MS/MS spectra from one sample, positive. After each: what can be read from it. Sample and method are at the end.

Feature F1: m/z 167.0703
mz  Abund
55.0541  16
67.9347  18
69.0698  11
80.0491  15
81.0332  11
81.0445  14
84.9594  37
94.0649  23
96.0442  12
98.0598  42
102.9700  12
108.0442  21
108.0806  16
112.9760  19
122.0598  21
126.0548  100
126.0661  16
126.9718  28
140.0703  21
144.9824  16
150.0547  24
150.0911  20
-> Ion formula probably C9H11O3+. Much of the strong signal is not assigned to this ion. tR 16.3 min.

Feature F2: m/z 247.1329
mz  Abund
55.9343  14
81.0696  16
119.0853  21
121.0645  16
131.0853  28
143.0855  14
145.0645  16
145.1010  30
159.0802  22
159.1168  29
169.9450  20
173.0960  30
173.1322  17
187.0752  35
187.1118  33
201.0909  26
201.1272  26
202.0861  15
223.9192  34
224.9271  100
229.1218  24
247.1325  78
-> Losses from the precursor: H2O to 229.1218, CH2O2 to 201.1272, C2H6O to 201.0909, C2H4O2 to 187.1118. Ion formula C15H19O3+; adduct and structure open. (p = 1.00). tR 15.0 min.

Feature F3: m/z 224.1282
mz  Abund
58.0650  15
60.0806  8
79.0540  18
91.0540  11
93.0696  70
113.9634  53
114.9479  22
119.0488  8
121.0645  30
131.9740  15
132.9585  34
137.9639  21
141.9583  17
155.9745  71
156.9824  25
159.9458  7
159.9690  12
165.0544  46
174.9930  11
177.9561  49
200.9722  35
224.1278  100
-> Losses from the precursor: C3H9N to 165.0544. Ion formula probably C12H18NO3+. A better scan would help confirm this. Much of the strong signal is not assigned to this ion. tR 15.8 min.

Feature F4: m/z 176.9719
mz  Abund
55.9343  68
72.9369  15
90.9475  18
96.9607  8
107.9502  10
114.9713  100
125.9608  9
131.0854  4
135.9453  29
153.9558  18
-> Reads as inorganic or metal-containing ion. (p = 0.80). tR 16.9 min.

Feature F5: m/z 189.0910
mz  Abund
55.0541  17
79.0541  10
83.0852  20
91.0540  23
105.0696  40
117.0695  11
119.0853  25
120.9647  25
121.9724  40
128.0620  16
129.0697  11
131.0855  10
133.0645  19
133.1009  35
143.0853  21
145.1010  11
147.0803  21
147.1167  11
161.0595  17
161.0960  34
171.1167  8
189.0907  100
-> Losses from the precursor: CO to 161.0960, C2H4 to 161.0595, C2H2O to 147.0803, CH2O2 to 143.0853. Ion formula C12H13O2+; adduct and structure open. (p = 1.00). tR 16.6 min.

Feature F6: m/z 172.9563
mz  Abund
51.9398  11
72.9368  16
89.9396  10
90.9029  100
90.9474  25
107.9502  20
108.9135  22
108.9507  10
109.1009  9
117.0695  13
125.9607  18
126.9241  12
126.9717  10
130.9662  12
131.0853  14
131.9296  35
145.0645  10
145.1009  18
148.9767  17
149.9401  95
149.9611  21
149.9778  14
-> Reads as inorganic or metal-containing ion. (p = 0.65). tR 15.6 min.

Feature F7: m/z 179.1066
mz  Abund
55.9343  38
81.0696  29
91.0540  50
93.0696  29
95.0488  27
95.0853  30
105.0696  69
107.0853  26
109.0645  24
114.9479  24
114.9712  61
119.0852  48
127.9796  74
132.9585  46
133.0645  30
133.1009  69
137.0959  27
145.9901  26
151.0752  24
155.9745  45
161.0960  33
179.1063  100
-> Losses from the precursor: H2O to 161.0960, CH2O2 to 133.1009, C2H6O to 133.0645, C2H4O2 to 119.0852. Ion formula C11H15O2+; adduct and structure open. (p = 1.00). tR 16.2 min.

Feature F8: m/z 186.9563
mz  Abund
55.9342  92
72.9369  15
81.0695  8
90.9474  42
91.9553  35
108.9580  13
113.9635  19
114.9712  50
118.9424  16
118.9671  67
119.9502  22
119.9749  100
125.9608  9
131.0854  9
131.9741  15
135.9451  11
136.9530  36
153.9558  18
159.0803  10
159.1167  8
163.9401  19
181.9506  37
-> Reads as inorganic or metal-containing ion. (p = 0.80). tR 15.3 min.

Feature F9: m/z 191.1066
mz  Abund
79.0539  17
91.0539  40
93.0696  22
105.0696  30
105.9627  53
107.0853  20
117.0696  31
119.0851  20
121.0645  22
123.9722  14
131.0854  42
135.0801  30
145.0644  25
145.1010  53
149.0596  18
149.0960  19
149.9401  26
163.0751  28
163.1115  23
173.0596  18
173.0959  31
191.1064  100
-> Losses from the precursor: H2O to 173.0959, C2H4 to 163.0751, CH2O2 to 145.1010, C2H4O2 to 131.0854. Ion formula C12H15O2+; adduct and structure open. (p = 1.00). tR 15.5 min.

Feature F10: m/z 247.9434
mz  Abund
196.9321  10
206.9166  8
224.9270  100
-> Reads as inorganic or metal-containing ion. (p = 0.80). tR 14.7 min.

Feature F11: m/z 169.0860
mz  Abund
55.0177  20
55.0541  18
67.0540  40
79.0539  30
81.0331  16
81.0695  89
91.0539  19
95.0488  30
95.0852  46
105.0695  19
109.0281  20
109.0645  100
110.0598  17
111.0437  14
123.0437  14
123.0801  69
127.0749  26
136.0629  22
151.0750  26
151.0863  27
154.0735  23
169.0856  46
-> Losses from the precursor: C2H2O to 127.0749, CH2O2 to 123.0801, C2H4O2 to 109.0645, C2H2O3 to 95.0852. Ion formula probably C9H13O3+. This spectrum alone may not be enough to confirm it. (p = 0.76). tR 15.4 min.

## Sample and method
Acquired on: Orbitrap Fusion Lumos
Material: marine dissolved organic matter
Method: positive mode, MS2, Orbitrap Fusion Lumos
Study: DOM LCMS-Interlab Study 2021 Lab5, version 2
